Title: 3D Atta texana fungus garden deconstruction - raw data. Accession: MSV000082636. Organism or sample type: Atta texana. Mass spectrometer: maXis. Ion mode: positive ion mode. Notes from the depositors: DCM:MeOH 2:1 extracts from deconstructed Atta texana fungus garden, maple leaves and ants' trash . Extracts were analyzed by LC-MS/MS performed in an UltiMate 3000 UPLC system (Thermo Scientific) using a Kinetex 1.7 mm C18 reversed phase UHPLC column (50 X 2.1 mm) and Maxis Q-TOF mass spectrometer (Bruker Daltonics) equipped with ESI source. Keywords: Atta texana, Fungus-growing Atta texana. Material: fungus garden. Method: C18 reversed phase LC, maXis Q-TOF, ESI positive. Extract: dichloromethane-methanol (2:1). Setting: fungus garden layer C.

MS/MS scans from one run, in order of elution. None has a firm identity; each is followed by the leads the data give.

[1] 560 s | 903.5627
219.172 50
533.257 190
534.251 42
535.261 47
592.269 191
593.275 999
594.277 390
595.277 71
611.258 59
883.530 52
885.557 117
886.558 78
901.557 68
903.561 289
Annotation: Best ion formula, uncertain: C55H75N4O7+.
Peaks: 593.275 C35H37N4O5+; 592.269 C37H38NO6+; 533.257 C35H35NO4+•

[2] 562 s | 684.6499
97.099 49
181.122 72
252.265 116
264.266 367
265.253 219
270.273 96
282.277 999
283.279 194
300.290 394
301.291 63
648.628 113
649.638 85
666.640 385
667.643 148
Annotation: The ion is C42H86NO5+. A better scan would help confirm this.

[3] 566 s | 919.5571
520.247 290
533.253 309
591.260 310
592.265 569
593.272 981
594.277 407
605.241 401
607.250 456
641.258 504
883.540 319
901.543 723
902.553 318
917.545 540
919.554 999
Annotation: Best ion formula, uncertain: C55H75N4O8+.
Peaks: 919.554 C55H75N4O8+ precursor; 902.553 C55H74N4O7+•; 901.543 C55H73N4O7+ loss of H2O; 883.540 C55H71N4O6+ loss of 2 H2O; 641.258 C35H37N4O8+; 605.241 C35H33N4O6+; 593.272 C32H39N3O8+•; 592.265 C32H38N3O8+; 591.260 C35H35N4O5+; 520.247 C34H34NO4+

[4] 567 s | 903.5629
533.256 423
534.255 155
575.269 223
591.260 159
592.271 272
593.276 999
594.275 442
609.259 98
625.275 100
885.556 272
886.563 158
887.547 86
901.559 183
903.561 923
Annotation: Best ion formula, uncertain: C55H75N4O7+.
Peaks: 886.563 C55H74N4O6+•; 885.556 C55H73N4O6+ loss of H2O; 625.275 C36H39N3O7+•; 609.259 C36H37N2O7+; 594.275 C36H38N2O6+•; 593.276 C35H37N4O5+; 592.271 C37H38NO6+; 591.260 C35H35N4O5+; 575.269 C37H37NO5+•

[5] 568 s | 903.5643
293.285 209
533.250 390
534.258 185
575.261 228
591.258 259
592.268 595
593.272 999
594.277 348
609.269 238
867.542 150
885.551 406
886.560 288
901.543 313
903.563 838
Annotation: Ion C55H75N4O7+, likely [M+H]+ of C55H74N4O7; structure open. Class: Tetrapyrroles and derivatives.
Peaks: 903.563 C55H75N4O7+ precursor; 886.560 C55H74N4O6+•; 885.551 C55H73N4O6+ loss of H2O; 867.542 C55H71N4O5+ loss of 2 H2O; 609.269 C35H37N4O6+; 592.268 C37H38NO6+; 591.258 C35H35N4O5+; 575.261 C32H37N3O7+•; 534.258 C30H36N3O6+; 533.250 C30H35N3O6+•; 293.285 C20H37O+

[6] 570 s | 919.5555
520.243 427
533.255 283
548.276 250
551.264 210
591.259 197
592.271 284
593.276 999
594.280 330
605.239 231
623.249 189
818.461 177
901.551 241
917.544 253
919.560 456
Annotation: Ion C55H75N4O8+, likely [M+H]+ of C55H74N4O8; structure open. A better scan would help confirm this.
Peaks: 919.560 C55H75N4O8+ precursor; 901.551 C55H73N4O7+ loss of H2O; 818.461 C51H64NO8+; 623.249 C35H35N4O7+; 605.239 C35H33N4O6+; 593.276 C35H37N4O5+; 592.271 C37H38NO6+; 591.259 C35H35N4O5+; 548.276 C31H38N3O6+; 520.243 C29H34N3O6+

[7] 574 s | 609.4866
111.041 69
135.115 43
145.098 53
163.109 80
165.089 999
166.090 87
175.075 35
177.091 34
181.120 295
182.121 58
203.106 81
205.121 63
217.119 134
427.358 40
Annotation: Best ion formula, uncertain: C40H65O4+. A better scan would help confirm this. Much of the strong signal is not assigned to this ion.

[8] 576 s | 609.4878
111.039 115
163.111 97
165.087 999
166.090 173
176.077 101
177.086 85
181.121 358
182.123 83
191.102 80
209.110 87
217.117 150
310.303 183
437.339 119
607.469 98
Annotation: Best ion formula, uncertain: C40H65O4+. A better scan would help confirm this. Much of the strong signal is not assigned to this ion.
